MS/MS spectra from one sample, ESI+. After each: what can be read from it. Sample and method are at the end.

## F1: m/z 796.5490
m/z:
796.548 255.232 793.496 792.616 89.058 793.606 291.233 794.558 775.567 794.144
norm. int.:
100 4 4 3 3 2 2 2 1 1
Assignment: Tentatively the lipid PS O-38:5 (C44H78NO9P, [M+H]+). Eluted at 6.8 min.

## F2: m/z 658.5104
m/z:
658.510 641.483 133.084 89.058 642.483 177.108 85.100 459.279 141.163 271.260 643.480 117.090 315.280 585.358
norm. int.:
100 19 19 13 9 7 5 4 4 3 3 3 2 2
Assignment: Best ion formula, uncertain: C33H72NO11+. This scan alone may not settle the call. Eluted at 6.9 min.

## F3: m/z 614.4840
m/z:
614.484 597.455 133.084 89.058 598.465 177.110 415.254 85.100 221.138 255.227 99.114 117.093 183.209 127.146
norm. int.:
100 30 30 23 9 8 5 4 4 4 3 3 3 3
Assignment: Best ion formula, uncertain: C31H68NO10+. This scan alone may not settle the call. Eluted at 6.9 min.

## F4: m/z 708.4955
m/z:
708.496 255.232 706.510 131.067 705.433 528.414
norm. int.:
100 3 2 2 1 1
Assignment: Best ion formula, uncertain: C40H71NO7P+. This scan alone may not settle the call. Eluted at 6.9 min.

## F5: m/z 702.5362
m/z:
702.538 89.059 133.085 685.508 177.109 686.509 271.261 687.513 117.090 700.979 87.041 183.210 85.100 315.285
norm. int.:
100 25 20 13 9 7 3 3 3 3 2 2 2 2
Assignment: Best ion formula, uncertain: C35H76NO12+. This scan alone may not settle the call. (p = 0.72). Eluted at 6.9 min.
Ranked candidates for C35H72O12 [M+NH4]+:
- CCCCCCCCCCCCCOCCOCCOCCOCCOCCOCCOCCOCCOCCOCCOCCO, p=13%
- something else, p=87%
Peaks:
- 89.059: C4H9O2+
- 117.090: C6H13O2+
- 133.085: C6H13O3+
- 183.210: C13H27+
- 685.508: C35H73O12+ (loss of NH3)
- 702.538: precursor

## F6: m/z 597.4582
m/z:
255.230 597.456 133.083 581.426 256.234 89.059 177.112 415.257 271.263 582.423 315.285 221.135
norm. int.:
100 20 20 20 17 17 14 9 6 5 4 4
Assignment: Best ion formula, uncertain: C31H65O10+. This scan alone may not settle the call. (p = 0.78). Eluted at 6.9 min.
Ranked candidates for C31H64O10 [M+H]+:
- CCCCCCCCCCCCCOCCOCCOCCOCCOCCOCCOCCOCCOCCO, p=10%
- COCCCCCCC(OC)C(CCCCCCCCOCCOCCOCCOCCOCCOCCO)OC, p=4%
- something else, p=86%
Peaks:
- 89.059: C4H9O2+
- 255.230: C16H31O2+
- 271.263: C17H35O2+
- 581.426: C30H61O10+ (loss of CH4)
- 597.456: precursor

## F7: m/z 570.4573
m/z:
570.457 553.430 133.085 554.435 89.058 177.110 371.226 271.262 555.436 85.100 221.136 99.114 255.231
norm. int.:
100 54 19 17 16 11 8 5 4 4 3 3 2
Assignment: Best ion formula, uncertain: C29H64NO9+. This scan alone may not settle the call. Eluted at 6.9 min.

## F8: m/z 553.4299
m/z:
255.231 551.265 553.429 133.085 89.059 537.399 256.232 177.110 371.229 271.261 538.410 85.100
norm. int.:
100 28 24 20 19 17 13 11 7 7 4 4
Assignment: C29H61O9+; most likely C29H60O9 as [M+H]+. No structure assigned. Likely class: Organooxygen compounds. (p = 0.73). Eluted at 6.9 min.
Ranked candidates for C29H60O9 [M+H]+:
- CCCCCCCCCCCCCOCCOCCOCCOCCOCCOCCOCCOCCO, p=42%
- something else, p=58%
Peaks:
- 85.100: C6H13+
- 89.059: C4H9O2+
- 133.085: C6H13O3+
- 255.231: C16H31O2+
- 271.261: C17H35O2+
- 371.229: C16H35O9+
- 537.399: C28H57O9+ (loss of CH4)
- 553.429: precursor

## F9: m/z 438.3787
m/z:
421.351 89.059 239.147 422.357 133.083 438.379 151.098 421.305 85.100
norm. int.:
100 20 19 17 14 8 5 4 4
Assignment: Best ion formula, uncertain: C23H52NO6+. Another ion of the same compound would help confirm this. (p = 0.89). Eluted at 7.0 min.
Peaks:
- 85.100: C6H13+
- 239.147: C10H23O6+
- 421.351: C23H49O6+ (loss of NH3)
- 438.379: precursor

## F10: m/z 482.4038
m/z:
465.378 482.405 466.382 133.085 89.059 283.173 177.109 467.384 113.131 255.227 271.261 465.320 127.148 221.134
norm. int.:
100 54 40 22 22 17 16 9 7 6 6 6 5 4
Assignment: Best ion formula, uncertain: C25H56NO7+. This scan alone may not settle the call. (p = 0.68). Eluted at 7.0 min.
Ranked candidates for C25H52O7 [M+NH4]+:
- CCCCCCCCCCCCCOCCOCCOCCOCCOCCOCCO, p=27%
- CC(C)CCCCCCCCCCOCCOCCOCCOCCOCCOCCO, p=4%
- something else, p=69%
Peaks:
- 127.148: C9H19+
- 283.173: C12H27O7+
- 465.378: C25H53O7+ (loss of NH3)
- 482.405: precursor

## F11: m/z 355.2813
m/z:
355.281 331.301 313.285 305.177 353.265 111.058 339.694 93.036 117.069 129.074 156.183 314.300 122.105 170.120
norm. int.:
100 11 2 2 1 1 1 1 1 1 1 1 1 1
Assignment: Ion formula C19H40NaO4+; adduct and structure open. Another ion of the same compound would help confirm this. Eluted at 7.0 min.

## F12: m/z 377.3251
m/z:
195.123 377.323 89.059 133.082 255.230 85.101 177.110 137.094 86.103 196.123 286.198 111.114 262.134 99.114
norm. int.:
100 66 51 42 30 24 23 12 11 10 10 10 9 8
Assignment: C21H45O5+; most likely C21H44O5 as [M+H]+. No structure assigned. This scan alone may not settle the call. (p = 0.70). Eluted at 7.0 min.
Ranked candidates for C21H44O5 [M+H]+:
- 2-[2-[2-(2-tridecoxyethoxy)ethoxy]ethoxy]ethanol, CCCCCCCCCCCCCOCCOCCOCCOCCO, p=24%
- something else, p=76%
Peaks:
- 85.101: C6H13+
- 195.123: C8H19O5+
- 377.323: precursor

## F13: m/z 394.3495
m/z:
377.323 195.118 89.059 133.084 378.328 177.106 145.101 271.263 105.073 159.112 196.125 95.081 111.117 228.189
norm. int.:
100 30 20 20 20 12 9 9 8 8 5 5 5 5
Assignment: Losses from the precursor: NH3 to 377.323. By mass alone: 145.101 C11H13+, 89.059 C4H9O2+. Eluted at 7.0 min.

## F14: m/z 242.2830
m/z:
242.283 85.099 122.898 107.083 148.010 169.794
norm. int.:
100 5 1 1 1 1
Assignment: Best ion formula, uncertain: C16H36N+. Eluted at 7.0 min.

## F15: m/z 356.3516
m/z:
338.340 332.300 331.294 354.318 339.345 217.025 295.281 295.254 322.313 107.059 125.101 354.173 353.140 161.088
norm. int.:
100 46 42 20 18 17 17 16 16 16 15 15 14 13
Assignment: Ion formula C22H46NO2+; adduct and structure open. Eluted at 7.1 min.

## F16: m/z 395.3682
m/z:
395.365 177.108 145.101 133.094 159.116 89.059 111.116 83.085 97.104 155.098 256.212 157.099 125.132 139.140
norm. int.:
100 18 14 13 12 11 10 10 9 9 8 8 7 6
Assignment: Best ion formula, uncertain: C29H47+. This scan alone may not settle the call. Eluted at 7.1 min.

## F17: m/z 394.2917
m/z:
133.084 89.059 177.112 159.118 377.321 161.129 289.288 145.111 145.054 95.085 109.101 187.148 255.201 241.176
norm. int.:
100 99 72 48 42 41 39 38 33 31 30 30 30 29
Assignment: By mass alone: 109.101 C8H13+, 95.085 C7H11+, 89.059 C4H9O2+. Eluted at 7.1 min.

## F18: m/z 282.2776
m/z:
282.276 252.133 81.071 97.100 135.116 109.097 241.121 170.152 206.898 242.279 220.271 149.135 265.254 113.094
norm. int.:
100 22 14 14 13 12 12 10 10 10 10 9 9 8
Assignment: By mass alone: 97.100 C7H13+. Eluted at 7.2 min.

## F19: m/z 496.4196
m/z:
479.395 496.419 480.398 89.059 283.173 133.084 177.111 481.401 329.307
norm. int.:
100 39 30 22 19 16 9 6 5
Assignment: Tentatively 3,6,9,12,15,18-Hexaoxadotriacontan-1-ol, CCCCCCCCCCCCCCOCCOCCOCCOCCOCCOCCO or a related isomer (C26H54O7, [M+NH4]+). Likely class: Organooxygen compounds. (p = 0.67). Eluted at 7.3 min.
Ranked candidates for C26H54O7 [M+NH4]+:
- 3,6,9,12,15,18-Hexaoxadotriacontan-1-ol, CCCCCCCCCCCCCCOCCOCCOCCOCCOCCOCCO, p=67%
- something else, p=33%
Peaks:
- 283.173: C12H27O7+
- 479.395: C26H55O7+ (loss of NH3)
- 496.419: precursor

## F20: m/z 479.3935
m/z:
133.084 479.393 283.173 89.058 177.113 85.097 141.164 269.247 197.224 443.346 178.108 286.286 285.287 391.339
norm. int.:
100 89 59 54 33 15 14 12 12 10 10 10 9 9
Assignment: Ion formula C26H55O7+; adduct and structure open. This scan alone may not settle the call. Eluted at 7.3 min.

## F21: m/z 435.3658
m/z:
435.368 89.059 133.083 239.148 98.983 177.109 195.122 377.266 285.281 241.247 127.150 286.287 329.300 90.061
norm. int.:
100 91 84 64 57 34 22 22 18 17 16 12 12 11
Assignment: Ion formula C24H51O6+; adduct and structure open. This scan alone may not settle the call. Eluted at 7.3 min.

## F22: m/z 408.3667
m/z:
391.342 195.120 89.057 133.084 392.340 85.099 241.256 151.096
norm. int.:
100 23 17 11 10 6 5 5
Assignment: Tentatively 2-[2-[2-(2-tetradecoxyethoxy)ethoxy]ethoxy]ethanol, CCCCCCCCCCCCCCOCCOCCOCCOCCO or a related isomer (C22H46O5, [M+NH4]+). This scan alone may not settle the call. (p = 0.57). Eluted at 7.3 min.
Ranked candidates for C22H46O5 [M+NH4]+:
- 2-[2-[2-(2-tetradecoxyethoxy)ethoxy]ethoxy]ethanol, CCCCCCCCCCCCCCOCCOCCOCCOCCO, p=57%
- something else, p=43%
Peaks:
- 151.096: C6H15O4+
- 391.342: C22H47O5+ (loss of NH3)

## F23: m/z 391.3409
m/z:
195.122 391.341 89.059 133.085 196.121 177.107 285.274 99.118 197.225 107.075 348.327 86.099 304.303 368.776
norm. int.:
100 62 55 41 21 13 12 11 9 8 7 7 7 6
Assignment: Tentatively 2-[2-[2-(2-tetradecoxyethoxy)ethoxy]ethoxy]ethanol, CCCCCCCCCCCCCCOCCOCCOCCOCCO or a related isomer (C22H46O5, [M+H]+). This scan alone may not settle the call. (p = 0.50). Eluted at 7.4 min.
Ranked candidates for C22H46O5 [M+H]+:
- 2-[2-[2-(2-tetradecoxyethoxy)ethoxy]ethoxy]ethanol, CCCCCCCCCCCCCCOCCOCCOCCOCCO, p=50%
- something else, p=50%
Peaks:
- 99.118: C7H15+
- 195.122: C8H19O5+
- 197.225: C14H29+
- 391.341: precursor

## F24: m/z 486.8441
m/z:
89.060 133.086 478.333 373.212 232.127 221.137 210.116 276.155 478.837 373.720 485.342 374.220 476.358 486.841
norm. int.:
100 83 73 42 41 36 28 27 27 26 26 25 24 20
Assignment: By mass alone: 89.060 C4H9O2+. Eluted at 7.4 min.

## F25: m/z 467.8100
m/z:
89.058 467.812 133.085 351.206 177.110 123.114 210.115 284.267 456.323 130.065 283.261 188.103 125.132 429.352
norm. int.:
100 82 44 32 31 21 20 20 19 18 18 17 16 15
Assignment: By mass alone: 130.065 C9H8N+, 125.132 C9H17+. Eluted at 7.4 min.

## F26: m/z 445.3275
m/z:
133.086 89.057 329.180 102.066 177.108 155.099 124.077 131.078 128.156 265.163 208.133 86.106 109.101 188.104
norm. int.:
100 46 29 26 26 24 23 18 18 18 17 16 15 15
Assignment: By mass alone: 109.101 C8H13+, 102.066 C3H8N3O+. Eluted at 7.4 min.

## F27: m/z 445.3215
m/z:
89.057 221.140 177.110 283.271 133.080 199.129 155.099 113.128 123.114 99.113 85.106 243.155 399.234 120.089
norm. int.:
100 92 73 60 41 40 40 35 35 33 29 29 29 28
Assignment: Unassigned. Eluted at 7.4 min.

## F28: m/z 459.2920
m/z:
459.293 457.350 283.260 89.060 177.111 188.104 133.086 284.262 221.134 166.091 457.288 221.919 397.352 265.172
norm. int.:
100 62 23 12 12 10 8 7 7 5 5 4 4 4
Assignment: Best ion formula, uncertain: C24H43O8+. This scan alone may not settle the call. Eluted at 7.4 min.

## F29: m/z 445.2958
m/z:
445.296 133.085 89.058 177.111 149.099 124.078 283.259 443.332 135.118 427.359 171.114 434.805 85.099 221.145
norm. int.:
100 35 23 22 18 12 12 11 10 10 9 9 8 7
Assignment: Not annotated. Eluted at 7.4 min.

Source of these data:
Species: Homo sapiens
MS platform: maXis impact HD
Study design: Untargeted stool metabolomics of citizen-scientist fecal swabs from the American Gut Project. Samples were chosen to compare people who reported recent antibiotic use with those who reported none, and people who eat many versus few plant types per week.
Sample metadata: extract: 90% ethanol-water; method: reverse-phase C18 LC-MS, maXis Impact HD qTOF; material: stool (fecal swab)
Data set: American Gut Phase 1 - Metabolomics
